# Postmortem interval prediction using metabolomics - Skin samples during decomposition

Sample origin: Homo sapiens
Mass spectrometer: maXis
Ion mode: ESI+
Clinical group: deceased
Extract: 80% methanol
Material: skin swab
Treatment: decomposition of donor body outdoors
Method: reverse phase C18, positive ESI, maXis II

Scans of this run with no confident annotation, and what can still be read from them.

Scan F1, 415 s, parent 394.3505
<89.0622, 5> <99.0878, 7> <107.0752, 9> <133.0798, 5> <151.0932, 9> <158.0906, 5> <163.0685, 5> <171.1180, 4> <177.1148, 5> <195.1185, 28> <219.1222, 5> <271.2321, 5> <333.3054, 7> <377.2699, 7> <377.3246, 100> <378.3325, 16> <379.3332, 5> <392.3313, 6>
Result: Ion C21H48NO5+, likely [M+NH4]+ of C21H44O5; structure open. Likely class: Organooxygen compounds. A better scan would help confirm this.
Peak assignments: m/z 377.3246 C21H45O5+ loss of NH3
Chance of each structure for C21H44O5 [M+NH4]+: 21% 2-[2-[2-(2-tridecoxyethoxy)ethoxy]ethoxy]ethanol, CCCCCCCCCCCCCOCCOCCOCCOCCO | 9% 2-[2-[2-[2-(11-methyldodecoxy)ethoxy]ethoxy]ethoxy]ethanol, CC(C)CCCCCCCCCCOCCOCCOCCOCCO | 3% CCCCCCCCCC(C)CCOCCOCCOCCOCCO (in silico) | 67% none of these

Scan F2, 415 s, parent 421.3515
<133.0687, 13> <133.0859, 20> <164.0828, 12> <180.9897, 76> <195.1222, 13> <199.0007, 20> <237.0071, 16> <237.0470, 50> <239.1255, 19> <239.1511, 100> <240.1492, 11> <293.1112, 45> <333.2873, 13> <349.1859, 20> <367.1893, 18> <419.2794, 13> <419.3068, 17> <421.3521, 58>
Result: Best ion formula, uncertain: C23H49O6+. A better scan would help confirm this. Much of the strong signal is not assigned to this ion.

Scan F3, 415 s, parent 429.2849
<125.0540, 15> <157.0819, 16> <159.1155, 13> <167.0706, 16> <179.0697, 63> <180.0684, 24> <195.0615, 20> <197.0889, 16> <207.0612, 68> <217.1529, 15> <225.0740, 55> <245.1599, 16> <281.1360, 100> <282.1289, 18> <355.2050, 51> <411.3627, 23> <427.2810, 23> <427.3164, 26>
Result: Best ion formula, uncertain: C23H41O7+. A better scan would help confirm this. Much of the strong signal is not assigned to this ion.

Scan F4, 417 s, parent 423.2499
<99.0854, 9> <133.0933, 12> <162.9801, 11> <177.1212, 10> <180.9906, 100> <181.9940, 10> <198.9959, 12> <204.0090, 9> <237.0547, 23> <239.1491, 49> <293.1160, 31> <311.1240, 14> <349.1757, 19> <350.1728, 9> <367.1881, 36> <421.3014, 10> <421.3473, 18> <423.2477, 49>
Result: Best ion formula, uncertain: C20H40O7P+.
Peak assignments: m/z 162.9801 C4H4O5P+ | m/z 180.9906 C4H6O6P+ | m/z 237.0547 C8H14O6P+ | m/z 293.1160 C12H22O6P+ | m/z 311.1240 C12H24O7P+ | m/z 349.1757 C16H30O6P+ loss of C4H10O | m/z 367.1881 C16H32O7P+ loss of C4H8 | m/z 423.2477 precursor
Chance of each structure for C20H39O7P [M+H]+: 38% dibutyl 2-dibutoxyphosphorylbutanedioate, CCCCOC(=O)CC(C(=O)OCCCC)P(=O)(OCCCC)OCCCC | 62% none of these

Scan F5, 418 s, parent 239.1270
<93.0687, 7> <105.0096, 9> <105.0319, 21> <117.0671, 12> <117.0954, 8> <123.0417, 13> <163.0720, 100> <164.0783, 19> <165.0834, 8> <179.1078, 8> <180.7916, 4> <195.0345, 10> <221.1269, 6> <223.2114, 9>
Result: Best ion formula, uncertain: C13H19O4+. A better scan would help confirm this. Much of the strong signal is not assigned to this ion.

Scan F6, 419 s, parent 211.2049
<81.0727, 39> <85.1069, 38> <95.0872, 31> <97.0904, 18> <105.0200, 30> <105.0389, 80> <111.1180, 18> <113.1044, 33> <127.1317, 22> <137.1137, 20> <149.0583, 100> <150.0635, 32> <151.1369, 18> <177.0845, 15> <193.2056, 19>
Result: Composition C14H27O+; not identified further. A better scan would help confirm this. Much of the strong signal is not assigned to this ion.

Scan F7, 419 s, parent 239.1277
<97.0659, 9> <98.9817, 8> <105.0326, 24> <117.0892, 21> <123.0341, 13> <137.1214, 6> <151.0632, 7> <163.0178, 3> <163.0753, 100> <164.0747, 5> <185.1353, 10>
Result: Ion C13H19O4+, likely [M+H]+ of C13H18O4; structure open. Likely class: Benzene and substituted derivatives. A better scan would help confirm this.
Peak assignments: m/z 97.0659 C6H9O+ | m/z 105.0326 C7H5O+ | m/z 163.0753 C10H11O2+ loss of C3H8O2

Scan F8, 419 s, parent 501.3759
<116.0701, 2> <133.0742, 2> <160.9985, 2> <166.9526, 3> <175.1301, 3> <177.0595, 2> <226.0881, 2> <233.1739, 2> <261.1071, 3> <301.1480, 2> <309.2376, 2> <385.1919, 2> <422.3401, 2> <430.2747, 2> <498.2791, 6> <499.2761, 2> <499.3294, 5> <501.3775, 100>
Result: Best ion formula, uncertain: C26H54NaO7+. This ion alone may not settle the call.

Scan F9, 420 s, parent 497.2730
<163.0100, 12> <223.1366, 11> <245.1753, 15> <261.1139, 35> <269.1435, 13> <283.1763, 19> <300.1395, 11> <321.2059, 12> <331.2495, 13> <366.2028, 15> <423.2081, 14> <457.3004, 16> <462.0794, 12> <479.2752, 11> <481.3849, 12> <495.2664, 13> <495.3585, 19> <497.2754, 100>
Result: Best ion formula, uncertain: C24H42NaO9+. This ion alone may not settle the call.

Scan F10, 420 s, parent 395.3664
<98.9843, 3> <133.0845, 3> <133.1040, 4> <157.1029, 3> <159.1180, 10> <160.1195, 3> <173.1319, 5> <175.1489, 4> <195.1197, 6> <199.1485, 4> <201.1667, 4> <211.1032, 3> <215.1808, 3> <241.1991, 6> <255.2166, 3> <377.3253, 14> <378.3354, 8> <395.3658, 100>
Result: Best ion formula, uncertain: C29H47+. A better scan would help confirm this.

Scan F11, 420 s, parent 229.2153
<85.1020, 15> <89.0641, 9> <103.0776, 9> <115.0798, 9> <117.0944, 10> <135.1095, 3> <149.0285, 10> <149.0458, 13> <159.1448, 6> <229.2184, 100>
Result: Ion C14H29O2+, likely [M+H]+ of C14H28O2; structure open.

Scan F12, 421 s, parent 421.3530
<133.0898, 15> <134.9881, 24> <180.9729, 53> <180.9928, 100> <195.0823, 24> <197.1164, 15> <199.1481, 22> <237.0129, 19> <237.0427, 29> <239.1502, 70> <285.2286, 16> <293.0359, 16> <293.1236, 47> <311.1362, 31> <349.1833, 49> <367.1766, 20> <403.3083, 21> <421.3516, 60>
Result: Best ion formula, uncertain: C23H49O6+. A better scan would help confirm this. Much of the strong signal is not assigned to this ion.

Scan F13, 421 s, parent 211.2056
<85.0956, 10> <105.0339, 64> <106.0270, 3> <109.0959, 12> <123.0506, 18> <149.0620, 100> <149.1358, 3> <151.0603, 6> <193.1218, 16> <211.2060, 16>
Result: Composition C14H27O+; not identified further. A better scan would help confirm this. Much of the strong signal is not assigned to this ion.

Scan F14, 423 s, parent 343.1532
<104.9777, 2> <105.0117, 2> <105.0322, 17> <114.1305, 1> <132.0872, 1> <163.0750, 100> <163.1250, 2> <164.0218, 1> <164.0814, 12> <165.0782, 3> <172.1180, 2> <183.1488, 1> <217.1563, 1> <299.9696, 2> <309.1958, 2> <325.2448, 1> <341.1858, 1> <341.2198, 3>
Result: [M+H]+ of C20H22O5, probably Di(propylene glycol) dibenzoate, CC(COCC(C)OC(=O)c1ccccc1)OC(=O)c1ccccc1. A better scan would help confirm this.
Peak assignments: m/z 105.0322 C7H5O+ benzoyl | m/z 163.0750 C10H11O2+ (*CC(C)OC(=O)c1ccccc1)
Chance of each structure for C20H22O5 [M+H]+: 74% Di(propylene glycol) dibenzoate, CC(COCC(C)OC(=O)c1ccccc1)OC(=O)c1ccccc1 | 5% 2-(2-benzoyloxypropoxy)propyl benzoate, CC(COC(=O)c1ccccc1)OCC(C)OC(=O)c1ccccc1 | 21% none of these

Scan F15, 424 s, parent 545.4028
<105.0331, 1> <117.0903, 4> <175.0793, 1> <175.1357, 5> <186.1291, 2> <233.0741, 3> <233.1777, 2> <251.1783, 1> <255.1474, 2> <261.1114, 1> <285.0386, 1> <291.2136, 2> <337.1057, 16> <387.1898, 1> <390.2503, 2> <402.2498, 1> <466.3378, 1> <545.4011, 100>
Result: Best ion formula, uncertain: C28H58NaO8+. This ion alone may not settle the call.

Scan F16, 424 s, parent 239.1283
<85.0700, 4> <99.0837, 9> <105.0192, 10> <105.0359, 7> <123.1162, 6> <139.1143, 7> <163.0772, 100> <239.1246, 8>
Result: Ion C13H19O4+, likely [M+H]+ of C13H18O4; structure open. Likely class: Benzene and substituted derivatives. A better scan would help confirm this.
Peak assignments: m/z 105.0192 C3H5O4+ | m/z 123.1162 C9H15+ | m/z 163.0772 C10H11O2+ loss of C3H8O2

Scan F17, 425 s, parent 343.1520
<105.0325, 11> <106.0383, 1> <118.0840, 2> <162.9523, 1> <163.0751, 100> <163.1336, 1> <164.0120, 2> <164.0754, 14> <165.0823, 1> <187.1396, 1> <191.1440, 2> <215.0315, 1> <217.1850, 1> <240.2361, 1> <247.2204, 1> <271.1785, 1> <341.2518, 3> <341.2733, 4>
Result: [M+H]+ of C20H22O5, probably Di(propylene glycol) dibenzoate, CC(COCC(C)OC(=O)c1ccccc1)OC(=O)c1ccccc1. A better scan would help confirm this.
Peak assignments: m/z 105.0325 C7H5O+ benzoyl | m/z 163.0751 C10H11O2+ (*CC(C)OC(=O)c1ccccc1)
Chance of each structure for C20H22O5 [M+H]+: 74% Di(propylene glycol) dibenzoate, CC(COCC(C)OC(=O)c1ccccc1)OC(=O)c1ccccc1 | 5% 2-(2-benzoyloxypropoxy)propyl benzoate, CC(COC(=O)c1ccccc1)OCC(C)OC(=O)c1ccccc1 | 21% none of these

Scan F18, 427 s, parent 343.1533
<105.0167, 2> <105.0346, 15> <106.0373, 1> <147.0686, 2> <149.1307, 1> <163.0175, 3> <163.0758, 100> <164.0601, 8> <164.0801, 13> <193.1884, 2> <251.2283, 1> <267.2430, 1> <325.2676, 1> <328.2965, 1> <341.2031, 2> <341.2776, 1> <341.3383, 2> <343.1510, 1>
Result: [M+H]+ of C20H22O5; probably Di(propylene glycol) dibenzoate, CC(COCC(C)OC(=O)c1ccccc1)OC(=O)c1ccccc1 or a near isomer. Likely class: Benzene and substituted derivatives. A better scan would help confirm this.
Peak assignments: m/z 105.0346 C7H5O+ | m/z 163.0758 C10H11O2+ | m/z 343.1510 precursor
Chance of each structure for C20H22O5 [M+H]+: 39% Di(propylene glycol) dibenzoate, CC(COCC(C)OC(=O)c1ccccc1)OC(=O)c1ccccc1 | 9% 2-(2-benzoyloxypropoxy)propyl benzoate, CC(COC(=O)c1ccccc1)OCC(C)OC(=O)c1ccccc1 | 8% 3-(3-benzoyloxypropoxy)propyl benzoate, O=C(OCCCOCCCOC(=O)c1ccccc1)c1ccccc1 | 7% 2-(1-benzoyloxypropan-2-yloxy)propyl benzoate, CC(COC(=O)c1ccccc1)OC(C)COC(=O)c1ccccc1 | 37% none of these

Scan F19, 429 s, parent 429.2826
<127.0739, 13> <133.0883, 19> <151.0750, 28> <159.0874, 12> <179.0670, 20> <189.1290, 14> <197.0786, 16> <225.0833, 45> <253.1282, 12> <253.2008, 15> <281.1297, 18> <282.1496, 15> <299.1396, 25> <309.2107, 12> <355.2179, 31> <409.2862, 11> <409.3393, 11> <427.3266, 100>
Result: Composition C23H41O7+; not identified further. A better scan would help confirm this. Much of the strong signal is not assigned to this ion.

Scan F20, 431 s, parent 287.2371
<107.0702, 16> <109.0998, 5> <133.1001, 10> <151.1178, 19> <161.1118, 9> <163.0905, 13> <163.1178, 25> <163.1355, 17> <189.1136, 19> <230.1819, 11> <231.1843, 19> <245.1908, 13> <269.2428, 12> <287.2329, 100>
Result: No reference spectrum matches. No formula scored well. Mass differences fit C3H6 to 245.1908.

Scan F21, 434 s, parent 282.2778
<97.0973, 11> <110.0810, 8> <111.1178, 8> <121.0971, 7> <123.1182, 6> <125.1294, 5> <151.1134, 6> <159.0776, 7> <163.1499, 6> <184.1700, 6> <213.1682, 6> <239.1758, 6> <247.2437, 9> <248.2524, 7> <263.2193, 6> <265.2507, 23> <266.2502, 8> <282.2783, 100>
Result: Ion C18H36NO+, likely [M+H]+ of C18H35NO; structure open.

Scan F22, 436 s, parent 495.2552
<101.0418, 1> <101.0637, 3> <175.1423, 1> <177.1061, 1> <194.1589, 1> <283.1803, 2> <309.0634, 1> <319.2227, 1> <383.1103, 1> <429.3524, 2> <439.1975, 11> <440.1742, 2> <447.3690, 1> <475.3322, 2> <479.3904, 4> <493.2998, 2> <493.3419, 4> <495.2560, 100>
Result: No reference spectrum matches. No formula scored well. Mass differences fit C4H8 to 439.1975, C6H8O6 to 319.2227.

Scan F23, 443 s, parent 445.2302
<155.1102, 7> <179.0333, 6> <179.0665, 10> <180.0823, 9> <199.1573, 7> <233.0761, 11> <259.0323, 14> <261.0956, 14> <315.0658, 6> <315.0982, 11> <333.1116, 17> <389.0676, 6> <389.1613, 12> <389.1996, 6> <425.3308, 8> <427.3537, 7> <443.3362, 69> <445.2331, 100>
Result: Best ion formula, uncertain: C20H39NaO7P+. The call may need more than this one scan.

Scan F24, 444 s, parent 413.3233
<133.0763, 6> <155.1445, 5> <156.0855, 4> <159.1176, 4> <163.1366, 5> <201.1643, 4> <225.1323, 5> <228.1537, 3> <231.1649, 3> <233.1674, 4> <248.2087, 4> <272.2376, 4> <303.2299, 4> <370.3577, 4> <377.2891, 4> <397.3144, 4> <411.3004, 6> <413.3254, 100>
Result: Best ion formula, uncertain: C22H46NaO5+. This ion alone may not settle the call.

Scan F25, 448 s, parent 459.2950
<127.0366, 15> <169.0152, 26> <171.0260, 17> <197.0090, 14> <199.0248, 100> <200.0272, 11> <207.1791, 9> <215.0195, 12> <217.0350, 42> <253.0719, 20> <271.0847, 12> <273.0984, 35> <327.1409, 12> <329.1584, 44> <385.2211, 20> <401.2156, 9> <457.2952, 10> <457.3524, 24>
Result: Best ion formula, uncertain: C24H43O8+.
Peak assignments: m/z 197.0090 C8H5O6+ | m/z 199.0248 C8H7O6+ | m/z 215.0195 C8H7O7+ | m/z 217.0350 C8H9O7+ | m/z 273.0984 C12H17O7+ | m/z 329.1584 C16H25O7+ | m/z 385.2211 C20H33O7+ loss of C4H10O | m/z 401.2156 C20H33O8+ loss of C4H10
